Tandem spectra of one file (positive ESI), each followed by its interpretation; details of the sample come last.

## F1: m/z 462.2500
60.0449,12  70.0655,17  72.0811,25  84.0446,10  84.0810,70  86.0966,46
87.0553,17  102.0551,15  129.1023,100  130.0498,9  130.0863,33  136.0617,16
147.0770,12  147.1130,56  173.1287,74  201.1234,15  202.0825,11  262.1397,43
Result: By mass alone: 173.1287 C8H17N2O2+, 147.1130 C6H15N2O2+, 147.0770 C5H11N2O3+, 136.0617 C5H6N5+, 130.0863 C6H12NO2+, 130.0498 C5H8NO3+, 129.1023 C6H13N2O+, 102.0551 C4H8NO2+, 87.0553 C3H7N2O+, 86.0966 C5H12N+, 84.0810 C5H10N+, 84.0446 C4H6NO+, 72.0811 C4H10N+, 70.0655 C4H8N+, 60.0449 C2H6NO+. Possible markers: 136.0617 (protonated adenine), 86.0966 (leucine or isoleucine immonium), 84.0810 (lysine or pipecolate immonium). Retention time: 0.3 min.

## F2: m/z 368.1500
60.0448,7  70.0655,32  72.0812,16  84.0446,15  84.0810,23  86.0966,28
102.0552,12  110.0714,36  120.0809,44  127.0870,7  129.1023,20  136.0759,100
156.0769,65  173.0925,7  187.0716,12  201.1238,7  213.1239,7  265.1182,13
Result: By mass alone: 173.0925 C7H13N2O3+, 156.0769 C6H10N3O2+, 136.0759 C8H10NO+, 129.1023 C6H13N2O+, 127.0870 C6H11N2O+, 120.0809 C8H10N+, 110.0714 C5H8N3+, 102.0552 C4H8NO2+, 86.0966 C5H12N+, 84.0810 C5H10N+, 84.0446 C4H6NO+, 72.0812 C4H10N+, 70.0655 C4H8N+, 60.0448 C2H6NO+. Possible markers: 136.0759 (tyrosine immonium), 120.0809 (phenylalanine immonium), 110.0714 (histidine immonium). Retention time: 0.4 min.

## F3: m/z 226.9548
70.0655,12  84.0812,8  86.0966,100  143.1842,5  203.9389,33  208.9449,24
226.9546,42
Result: Losses from the precursor: H2O to 208.9449. Retention time: 1.7 min.

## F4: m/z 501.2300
60.0449,10[C2H6NO+]  70.0655,100[C4H8N+]  72.0812,45[C4H10N+]  74.0604,12[C3H8NO+]  84.0446,29[C4H6NO+]  84.0810,50[C5H10N+]
86.0966,98[C5H12N+]  88.0396,13[C3H6NO2+]  101.0713,9[C4H9N2O+]  102.0550,18[C4H8NO2+]  110.0714,29[C5H8N3+]  120.0809,14[C8H10N+]
129.1023,59[C6H13N2O+]  136.0763,9[C8H10NO+]  141.1025,9[C7H13N2O+]  187.1445,5[C9H19N2O2+]  201.1235,9[C9H17N2O3+]  501.2295,26[C23H34N4NaO7+ (precursor)]
Result: Best ion formula, uncertain: C23H34N4NaO7+. This ion alone may not settle the call. Retention time: 2.5 min.

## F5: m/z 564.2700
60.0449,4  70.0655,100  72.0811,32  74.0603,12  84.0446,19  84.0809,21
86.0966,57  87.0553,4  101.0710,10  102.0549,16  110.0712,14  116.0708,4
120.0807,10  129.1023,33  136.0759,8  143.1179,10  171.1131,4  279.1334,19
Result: By mass alone: 143.1179 C7H15N2O+, 136.0759 C8H10NO+, 129.1023 C6H13N2O+, 120.0807 C8H10N+, 110.0712 C5H8N3+, 102.0549 C4H8NO2+, 101.0710 C4H9N2O+, 86.0966 C5H12N+, 84.0809 C5H10N+, 84.0446 C4H6NO+, 74.0603 C3H8NO+, 72.0811 C4H10N+, 70.0655 C4H8N+. Possible markers: 86.0966 (leucine or isoleucine immonium), 84.0809 (lysine or pipecolate immonium), 84.0446 (glutamate or glutamine fragment). Candidate ion formulas, none certain: C31H38N3O7+ 0.19. Retention time: 2.6 min.

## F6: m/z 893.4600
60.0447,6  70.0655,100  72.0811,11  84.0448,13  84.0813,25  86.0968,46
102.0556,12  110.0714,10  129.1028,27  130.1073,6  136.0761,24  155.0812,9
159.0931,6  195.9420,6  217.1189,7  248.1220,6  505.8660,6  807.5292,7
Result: [M+H]+ of C44H61N9O11; a weak lead is CC(C)C(N)C(=O)NC(C(=O)NC(Cc1ccc(O)cc1)C(=O)N1CCCC1C(=O)NC(Cc1c[nH]c2ccccc12)C(=O)NC(C(=O)NC(CCC(N)=O)C(=O)O)C(C)O)C(C)C or something close to it. The selected precursor is its M+1 isotope peak. Retention time: 3.2 min.

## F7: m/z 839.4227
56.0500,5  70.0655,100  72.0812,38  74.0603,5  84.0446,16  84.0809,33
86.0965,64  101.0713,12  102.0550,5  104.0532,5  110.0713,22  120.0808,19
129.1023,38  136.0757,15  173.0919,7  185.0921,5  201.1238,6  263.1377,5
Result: By mass alone: 173.0919 C7H13N2O3+, 136.0757 C8H10NO+, 129.1023 C6H13N2O+, 120.0808 C8H10N+, 110.0713 C5H8N3+, 101.0713 C4H9N2O+, 86.0965 C5H12N+, 84.0809 C5H10N+, 84.0446 C4H6NO+, 72.0812 C4H10N+, 70.0655 C4H8N+, 56.0500 C3H6N+. Possible markers: 136.0757 (tyrosine immonium), 120.0808 (phenylalanine immonium), 110.0713 (histidine immonium). Retention time: 3.5 min.

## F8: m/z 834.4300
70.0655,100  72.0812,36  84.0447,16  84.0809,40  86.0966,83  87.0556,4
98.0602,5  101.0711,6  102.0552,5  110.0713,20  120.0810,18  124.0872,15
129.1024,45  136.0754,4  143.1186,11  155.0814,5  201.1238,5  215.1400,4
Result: By mass alone: 155.0814 C7H11N2O2+, 143.1186 C7H15N2O+, 129.1024 C6H13N2O+, 124.0872 C6H10N3+, 120.0810 C8H10N+, 110.0713 C5H8N3+, 102.0552 C4H8NO2+, 101.0711 C4H9N2O+, 98.0602 C5H8NO+, 86.0966 C5H12N+, 84.0809 C5H10N+, 84.0447 C4H6NO+, 72.0812 C4H10N+, 70.0655 C4H8N+. Possible markers: 120.0810 (phenylalanine immonium), 110.0713 (histidine immonium), 86.0966 (leucine or isoleucine immonium). Retention time: 3.5 min.

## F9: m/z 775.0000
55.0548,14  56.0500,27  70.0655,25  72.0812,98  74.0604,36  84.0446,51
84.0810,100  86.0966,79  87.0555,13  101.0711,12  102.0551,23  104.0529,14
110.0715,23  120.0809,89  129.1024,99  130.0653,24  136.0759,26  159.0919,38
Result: By mass alone: 159.0919 C10H11N2+, 136.0759 C8H10NO+, 130.0653 C9H8N+, 129.1024 C6H13N2O+, 120.0809 C8H10N+, 110.0715 C5H8N3+, 102.0551 C4H8NO2+, 101.0711 C4H9N2O+, 87.0555 C3H7N2O+, 86.0966 C5H12N+, 84.0810 C5H10N+, 84.0446 C4H6NO+, 74.0604 C3H8NO+, 72.0812 C4H10N+, 70.0655 C4H8N+, 56.0500 C3H6N+, 55.0548 C4H7+. Possible markers: 159.0919 (tryptophan immonium), 136.0759 (tyrosine immonium), 130.0653 (indole methylene). Retention time: 3.9 min.

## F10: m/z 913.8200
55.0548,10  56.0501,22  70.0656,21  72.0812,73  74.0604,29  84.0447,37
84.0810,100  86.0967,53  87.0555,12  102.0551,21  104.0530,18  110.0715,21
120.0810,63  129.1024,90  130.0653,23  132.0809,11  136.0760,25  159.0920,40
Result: By mass alone: 159.0920 C10H11N2+, 136.0760 C8H10NO+, 132.0809 C9H10N+, 130.0653 C9H8N+, 129.1024 C6H13N2O+, 120.0810 C8H10N+, 110.0715 C5H8N3+, 102.0551 C4H8NO2+, 87.0555 C3H7N2O+, 86.0967 C5H12N+, 84.0810 C5H10N+, 84.0447 C4H6NO+, 74.0604 C3H8NO+, 72.0812 C4H10N+, 70.0656 C4H8N+, 56.0501 C3H6N+, 55.0548 C4H7+. Possible markers: 159.0920 (tryptophan immonium), 136.0760 (tyrosine immonium), 130.0653 (indole methylene). Retention time: 3.9 min.

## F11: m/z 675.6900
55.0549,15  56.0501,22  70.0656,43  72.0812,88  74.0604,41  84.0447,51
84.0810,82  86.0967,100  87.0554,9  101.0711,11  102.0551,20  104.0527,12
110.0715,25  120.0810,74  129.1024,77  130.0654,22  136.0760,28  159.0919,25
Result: By mass alone: 159.0919 C10H11N2+, 136.0760 C8H10NO+, 130.0654 C9H8N+, 129.1024 C6H13N2O+, 120.0810 C8H10N+, 110.0715 C5H8N3+, 102.0551 C4H8NO2+, 101.0711 C4H9N2O+, 87.0554 C3H7N2O+, 86.0967 C5H12N+, 84.0810 C5H10N+, 84.0447 C4H6NO+, 74.0604 C3H8NO+, 72.0812 C4H10N+, 70.0656 C4H8N+, 56.0501 C3H6N+, 55.0549 C4H7+. Possible markers: 159.0919 (tryptophan immonium), 136.0760 (tyrosine immonium), 130.0654 (indole methylene). Retention time: 4.0 min.

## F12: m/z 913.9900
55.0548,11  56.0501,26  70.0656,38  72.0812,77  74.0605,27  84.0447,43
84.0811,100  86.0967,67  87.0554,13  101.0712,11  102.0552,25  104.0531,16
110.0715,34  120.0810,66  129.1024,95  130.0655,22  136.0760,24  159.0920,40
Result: By mass alone: 159.0920 C10H11N2+, 136.0760 C8H10NO+, 130.0655 C9H8N+, 129.1024 C6H13N2O+, 120.0810 C8H10N+, 110.0715 C5H8N3+, 102.0552 C4H8NO2+, 101.0712 C4H9N2O+, 87.0554 C3H7N2O+, 86.0967 C5H12N+, 84.0811 C5H10N+, 84.0447 C4H6NO+, 74.0605 C3H8NO+, 72.0812 C4H10N+, 70.0656 C4H8N+, 56.0501 C3H6N+, 55.0548 C4H7+. Possible markers: 159.0920 (tryptophan immonium), 136.0760 (tyrosine immonium), 130.0655 (indole methylene). Retention time: 4.0 min.

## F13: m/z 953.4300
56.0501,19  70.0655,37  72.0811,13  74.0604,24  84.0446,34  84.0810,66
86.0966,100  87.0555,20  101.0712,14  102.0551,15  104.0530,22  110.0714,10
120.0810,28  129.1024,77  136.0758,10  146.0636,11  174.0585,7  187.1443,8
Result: By mass alone: 136.0758 C8H10NO+, 129.1024 C6H13N2O+, 120.0810 C8H10N+, 110.0714 C5H8N3+, 102.0551 C4H8NO2+, 101.0712 C4H9N2O+, 87.0555 C3H7N2O+, 86.0966 C5H12N+, 84.0810 C5H10N+, 84.0446 C4H6NO+, 74.0604 C3H8NO+, 72.0811 C4H10N+, 70.0655 C4H8N+, 56.0501 C3H6N+. Possible markers: 120.0810 (phenylalanine immonium), 86.0966 (leucine or isoleucine immonium), 84.0810 (lysine or pipecolate immonium). Retention time: 4.1 min.

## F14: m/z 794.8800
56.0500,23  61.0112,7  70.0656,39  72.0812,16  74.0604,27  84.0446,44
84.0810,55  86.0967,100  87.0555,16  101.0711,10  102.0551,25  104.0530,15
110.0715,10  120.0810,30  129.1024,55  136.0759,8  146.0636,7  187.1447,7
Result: By mass alone: 136.0759 C8H10NO+, 129.1024 C6H13N2O+, 120.0810 C8H10N+, 110.0715 C5H8N3+, 102.0551 C4H8NO2+, 101.0711 C4H9N2O+, 87.0555 C3H7N2O+, 86.0967 C5H12N+, 84.0810 C5H10N+, 84.0446 C4H6NO+, 74.0604 C3H8NO+, 72.0812 C4H10N+, 70.0656 C4H8N+, 56.0500 C3H6N+. Possible markers: 120.0810 (phenylalanine immonium), 86.0967 (leucine or isoleucine immonium), 84.0810 (lysine or pipecolate immonium). Retention time: 4.1 min.

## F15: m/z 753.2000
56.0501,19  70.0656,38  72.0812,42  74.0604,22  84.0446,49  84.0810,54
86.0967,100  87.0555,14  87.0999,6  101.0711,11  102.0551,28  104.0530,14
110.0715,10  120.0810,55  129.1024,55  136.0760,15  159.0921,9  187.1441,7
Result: By mass alone: 159.0921 C10H11N2+, 136.0760 C8H10NO+, 129.1024 C6H13N2O+, 120.0810 C8H10N+, 110.0715 C5H8N3+, 102.0551 C4H8NO2+, 101.0711 C4H9N2O+, 87.0555 C3H7N2O+, 86.0967 C5H12N+, 84.0810 C5H10N+, 84.0446 C4H6NO+, 74.0604 C3H8NO+, 72.0812 C4H10N+, 70.0656 C4H8N+, 56.0501 C3H6N+. Possible markers: 136.0760 (tyrosine immonium), 120.0810 (phenylalanine immonium), 86.0967 (leucine or isoleucine immonium). Candidate ion formulas, none certain: C32H37N2O19+ 0.16. Retention time: 4.2 min.

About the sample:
Species: Mus musculus
MS platform: Q Exactive
Preparation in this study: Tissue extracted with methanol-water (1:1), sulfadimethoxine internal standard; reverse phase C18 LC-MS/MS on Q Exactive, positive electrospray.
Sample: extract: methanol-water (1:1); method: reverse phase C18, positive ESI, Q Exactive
Data set: ABX 3D Mouse Plates 1-16
Keywords: 3DMouse
